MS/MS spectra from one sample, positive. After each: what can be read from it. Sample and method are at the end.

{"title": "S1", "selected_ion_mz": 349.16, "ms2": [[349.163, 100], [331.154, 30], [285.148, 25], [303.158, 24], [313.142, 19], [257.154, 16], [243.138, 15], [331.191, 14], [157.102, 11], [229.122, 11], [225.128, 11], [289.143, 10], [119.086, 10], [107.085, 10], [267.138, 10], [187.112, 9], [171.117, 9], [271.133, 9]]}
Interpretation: Probably not a sample metabolite as such: calcium adduct ion, CaC14H31NO4S+. tR 356 s.

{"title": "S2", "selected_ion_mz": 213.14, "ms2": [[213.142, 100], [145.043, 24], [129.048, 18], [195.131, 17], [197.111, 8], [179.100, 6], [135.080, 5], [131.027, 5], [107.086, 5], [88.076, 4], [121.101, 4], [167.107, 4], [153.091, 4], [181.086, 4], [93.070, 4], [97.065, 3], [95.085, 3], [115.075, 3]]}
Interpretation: By mass alone: 121.101 C9H13+, 107.086 C8H11+, 95.085 C7H11+, 93.070 C7H9+. tR 357 s.

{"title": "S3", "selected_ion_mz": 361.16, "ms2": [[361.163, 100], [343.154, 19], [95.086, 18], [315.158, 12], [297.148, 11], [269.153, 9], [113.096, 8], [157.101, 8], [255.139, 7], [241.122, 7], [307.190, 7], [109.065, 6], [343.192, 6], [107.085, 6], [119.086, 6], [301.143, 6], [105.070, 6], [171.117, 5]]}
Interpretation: By mass alone: 171.117 C13H15+, 157.101 C12H13+, 119.086 C9H11+, 109.065 C7H9O+, 107.085 C8H11+, 105.070 C8H9+, 95.086 C7H11+. tR 357 s.

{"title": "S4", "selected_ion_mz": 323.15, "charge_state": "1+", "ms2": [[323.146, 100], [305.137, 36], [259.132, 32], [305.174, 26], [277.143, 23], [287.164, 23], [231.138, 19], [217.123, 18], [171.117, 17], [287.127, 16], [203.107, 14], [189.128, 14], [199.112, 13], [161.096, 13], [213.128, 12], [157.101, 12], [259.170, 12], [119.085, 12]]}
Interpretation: By mass alone: 171.117 C13H15+, 157.101 C12H13+, 119.085 C9H11+. tR 357 s.

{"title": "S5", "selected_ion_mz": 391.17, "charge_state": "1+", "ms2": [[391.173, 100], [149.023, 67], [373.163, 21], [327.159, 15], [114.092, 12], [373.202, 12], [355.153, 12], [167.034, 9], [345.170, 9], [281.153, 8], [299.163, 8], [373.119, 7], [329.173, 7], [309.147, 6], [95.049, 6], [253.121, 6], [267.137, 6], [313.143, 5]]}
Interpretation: Probably not a sample metabolite as such: calcium adduct ion, CaC16H33NO5S+. tR 359 s.

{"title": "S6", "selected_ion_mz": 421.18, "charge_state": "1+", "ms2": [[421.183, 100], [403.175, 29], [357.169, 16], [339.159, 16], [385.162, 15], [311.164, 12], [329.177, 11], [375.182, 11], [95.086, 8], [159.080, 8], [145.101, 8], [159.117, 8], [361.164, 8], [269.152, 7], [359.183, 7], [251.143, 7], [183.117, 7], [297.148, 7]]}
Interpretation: By mass alone: 159.117 C12H15+, 145.101 C11H13+, 95.086 C7H11+. tR 360 s.

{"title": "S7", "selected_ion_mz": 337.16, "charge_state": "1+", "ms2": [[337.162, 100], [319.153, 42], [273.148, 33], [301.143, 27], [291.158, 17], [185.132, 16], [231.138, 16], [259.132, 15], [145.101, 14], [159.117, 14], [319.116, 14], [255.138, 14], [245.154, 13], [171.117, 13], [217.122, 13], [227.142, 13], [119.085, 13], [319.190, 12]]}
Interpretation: Probably not a sample metabolite as such: calcium adduct ion, CaC13H31NO4S+. tR 361 s.

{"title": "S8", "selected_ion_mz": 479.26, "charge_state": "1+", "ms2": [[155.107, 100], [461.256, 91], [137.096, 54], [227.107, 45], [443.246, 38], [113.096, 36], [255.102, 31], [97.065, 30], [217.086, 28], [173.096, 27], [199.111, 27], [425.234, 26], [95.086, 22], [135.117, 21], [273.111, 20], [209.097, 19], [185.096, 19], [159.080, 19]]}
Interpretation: By mass alone: 135.117 C10H15+, 95.086 C7H11+. tR 362 s.

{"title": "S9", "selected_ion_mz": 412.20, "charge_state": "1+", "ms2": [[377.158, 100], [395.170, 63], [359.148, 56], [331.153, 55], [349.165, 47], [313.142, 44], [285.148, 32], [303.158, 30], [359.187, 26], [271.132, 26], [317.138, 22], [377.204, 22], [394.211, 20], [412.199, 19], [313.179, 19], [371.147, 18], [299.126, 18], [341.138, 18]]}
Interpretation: Unassigned. tR 362 s.

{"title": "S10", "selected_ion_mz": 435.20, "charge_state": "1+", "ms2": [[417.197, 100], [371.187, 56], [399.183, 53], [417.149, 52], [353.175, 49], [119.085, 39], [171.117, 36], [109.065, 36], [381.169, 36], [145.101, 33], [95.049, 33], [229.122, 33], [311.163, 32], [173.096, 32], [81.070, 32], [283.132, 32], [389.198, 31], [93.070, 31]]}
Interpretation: By mass alone: 171.117 C13H15+, 145.101 C11H13+, 119.085 C9H11+, 109.065 C7H9O+, 93.070 C7H9+, 81.070 C6H9+. tR 364 s.

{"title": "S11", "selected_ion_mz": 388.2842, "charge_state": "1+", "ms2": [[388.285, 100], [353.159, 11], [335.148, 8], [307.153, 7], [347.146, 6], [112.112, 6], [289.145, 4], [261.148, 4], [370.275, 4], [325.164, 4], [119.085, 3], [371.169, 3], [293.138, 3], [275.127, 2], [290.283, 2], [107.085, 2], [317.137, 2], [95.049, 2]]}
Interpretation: By mass alone: 119.085 C9H11+, 112.112 C7H14N+, 107.085 C8H11+. tR 364 s.

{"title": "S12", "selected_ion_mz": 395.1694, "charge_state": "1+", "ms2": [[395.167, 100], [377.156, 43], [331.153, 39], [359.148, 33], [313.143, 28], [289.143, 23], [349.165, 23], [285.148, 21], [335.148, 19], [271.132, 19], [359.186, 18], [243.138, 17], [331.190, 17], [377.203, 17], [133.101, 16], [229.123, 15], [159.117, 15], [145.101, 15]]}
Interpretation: By mass alone: 159.117 C12H15+, 145.101 C11H13+, 133.101 C10H13+. tR 365 s.

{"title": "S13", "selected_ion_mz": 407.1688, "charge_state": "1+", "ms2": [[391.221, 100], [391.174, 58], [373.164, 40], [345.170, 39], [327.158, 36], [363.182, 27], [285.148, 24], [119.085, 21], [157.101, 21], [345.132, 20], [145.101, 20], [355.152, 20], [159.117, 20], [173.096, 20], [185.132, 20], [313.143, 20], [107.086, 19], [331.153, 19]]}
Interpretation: By mass alone: 159.117 C12H15+, 157.101 C12H13+, 145.101 C11H13+, 119.085 C9H11+, 107.086 C8H11+. tR 365 s.

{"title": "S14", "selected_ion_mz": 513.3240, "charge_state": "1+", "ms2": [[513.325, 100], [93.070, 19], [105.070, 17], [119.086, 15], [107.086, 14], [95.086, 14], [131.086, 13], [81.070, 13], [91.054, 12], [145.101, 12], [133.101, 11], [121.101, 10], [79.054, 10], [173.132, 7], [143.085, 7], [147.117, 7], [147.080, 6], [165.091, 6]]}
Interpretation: By mass alone: 173.132 C13H17+, 147.117 C11H15+, 145.101 C11H13+, 143.085 C11H11+, 133.101 C10H13+, 131.086 C10H11+, 121.101 C9H13+, 119.086 C9H11+, 107.086 C8H11+, 105.070 C8H9+, 95.086 C7H11+, 93.070 C7H9+, 91.054 C7H7+, 81.070 C6H9+, 79.054 C6H7+. tR 366 s.

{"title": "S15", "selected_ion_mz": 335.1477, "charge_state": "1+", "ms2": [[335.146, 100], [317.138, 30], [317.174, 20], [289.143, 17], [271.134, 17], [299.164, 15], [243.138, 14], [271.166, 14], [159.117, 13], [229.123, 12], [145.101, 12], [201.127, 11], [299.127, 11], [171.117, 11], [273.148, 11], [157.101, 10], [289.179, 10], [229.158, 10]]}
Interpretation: By mass alone: 171.117 C13H15+, 159.117 C12H15+, 157.101 C12H13+, 145.101 C11H13+. tR 369 s.

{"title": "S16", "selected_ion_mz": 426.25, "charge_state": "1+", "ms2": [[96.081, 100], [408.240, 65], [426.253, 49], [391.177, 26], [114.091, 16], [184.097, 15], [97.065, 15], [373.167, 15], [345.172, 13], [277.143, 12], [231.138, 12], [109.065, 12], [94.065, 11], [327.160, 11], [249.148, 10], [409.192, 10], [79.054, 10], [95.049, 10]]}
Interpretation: By mass alone: 114.091 C6H12NO+, 109.065 C7H9O+, 96.081 C6H10N+, 94.065 C6H8N+, 79.054 C6H7+. tR 369 s.

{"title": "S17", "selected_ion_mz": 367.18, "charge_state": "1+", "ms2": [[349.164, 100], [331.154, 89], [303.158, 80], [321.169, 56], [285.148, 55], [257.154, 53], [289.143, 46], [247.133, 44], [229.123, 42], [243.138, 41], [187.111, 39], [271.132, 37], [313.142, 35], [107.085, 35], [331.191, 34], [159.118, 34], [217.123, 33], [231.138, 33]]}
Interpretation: Probably not a sample metabolite as such: calcium adduct ion, CaC18H31O5+. tR 370 s.

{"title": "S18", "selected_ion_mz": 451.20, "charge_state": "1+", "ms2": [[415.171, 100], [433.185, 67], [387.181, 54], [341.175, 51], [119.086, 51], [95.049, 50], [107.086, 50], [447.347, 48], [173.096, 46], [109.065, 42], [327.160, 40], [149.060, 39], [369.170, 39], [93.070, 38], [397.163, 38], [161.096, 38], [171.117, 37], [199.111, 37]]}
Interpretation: By mass alone: 171.117 C13H15+, 119.086 C9H11+, 109.065 C7H9O+, 107.086 C8H11+, 93.070 C7H9+. tR 371 s.

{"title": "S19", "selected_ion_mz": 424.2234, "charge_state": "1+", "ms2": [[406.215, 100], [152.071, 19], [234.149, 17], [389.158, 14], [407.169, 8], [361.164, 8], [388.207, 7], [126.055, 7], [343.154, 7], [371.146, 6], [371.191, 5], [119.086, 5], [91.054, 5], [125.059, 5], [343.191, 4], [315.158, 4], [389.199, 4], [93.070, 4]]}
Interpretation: By mass alone: 152.071 C8H10NO2+, 126.055 C6H8NO2+. tR 373 s.

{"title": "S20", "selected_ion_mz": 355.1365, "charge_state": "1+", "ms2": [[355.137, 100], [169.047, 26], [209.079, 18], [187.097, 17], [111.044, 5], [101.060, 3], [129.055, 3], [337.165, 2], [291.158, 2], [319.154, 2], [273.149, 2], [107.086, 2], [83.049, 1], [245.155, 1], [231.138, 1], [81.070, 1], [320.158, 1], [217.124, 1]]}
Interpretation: By mass alone: 129.055 C6H9O3+, 107.086 C8H11+. tR 373 s.

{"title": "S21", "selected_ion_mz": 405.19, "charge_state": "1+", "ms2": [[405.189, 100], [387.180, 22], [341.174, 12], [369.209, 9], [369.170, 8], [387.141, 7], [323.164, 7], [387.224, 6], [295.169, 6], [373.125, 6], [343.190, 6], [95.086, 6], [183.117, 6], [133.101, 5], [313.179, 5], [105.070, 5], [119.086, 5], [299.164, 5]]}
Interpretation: By mass alone: 133.101 C10H13+, 119.086 C9H11+, 105.070 C8H9+, 95.086 C7H11+. tR 374 s.

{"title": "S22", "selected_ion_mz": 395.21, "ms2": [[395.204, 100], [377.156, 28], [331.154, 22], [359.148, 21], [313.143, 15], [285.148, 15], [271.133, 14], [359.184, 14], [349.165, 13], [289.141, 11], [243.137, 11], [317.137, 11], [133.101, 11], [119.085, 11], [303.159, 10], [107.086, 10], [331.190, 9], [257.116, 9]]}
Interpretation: By mass alone: 133.101 C10H13+, 119.085 C9H11+, 107.086 C8H11+. tR 374 s.

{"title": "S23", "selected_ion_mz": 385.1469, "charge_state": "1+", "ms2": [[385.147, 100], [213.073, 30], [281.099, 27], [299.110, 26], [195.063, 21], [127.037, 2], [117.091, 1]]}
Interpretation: No confident match or formula. tR 375 s.

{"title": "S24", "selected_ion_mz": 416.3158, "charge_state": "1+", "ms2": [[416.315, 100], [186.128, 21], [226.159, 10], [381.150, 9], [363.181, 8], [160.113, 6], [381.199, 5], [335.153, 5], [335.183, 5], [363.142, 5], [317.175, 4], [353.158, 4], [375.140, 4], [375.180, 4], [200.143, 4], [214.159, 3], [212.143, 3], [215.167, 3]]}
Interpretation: By mass alone: 160.113 C11H14N+. tR 376 s.

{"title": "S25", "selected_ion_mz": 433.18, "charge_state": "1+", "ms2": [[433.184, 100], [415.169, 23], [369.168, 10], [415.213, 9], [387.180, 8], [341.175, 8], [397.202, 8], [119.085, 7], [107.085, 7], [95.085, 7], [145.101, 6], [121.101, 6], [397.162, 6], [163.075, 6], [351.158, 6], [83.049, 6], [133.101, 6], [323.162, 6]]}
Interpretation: By mass alone: 145.101 C11H13+, 133.101 C10H13+, 121.101 C9H13+, 119.085 C9H11+, 107.085 C8H11+, 95.085 C7H11+, 83.049 C5H7O+. tR 376 s.

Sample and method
Source given for the study: environmental samples
Instrument: Q Exactive
Setting: coral reef
Extract: PPL solid phase extraction
Material: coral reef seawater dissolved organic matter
Dataset: Coral Reef DOM - HRAMP
Tags: Coral reef, DOM, Dissolved Organic Matter, Environmental Metabolomics
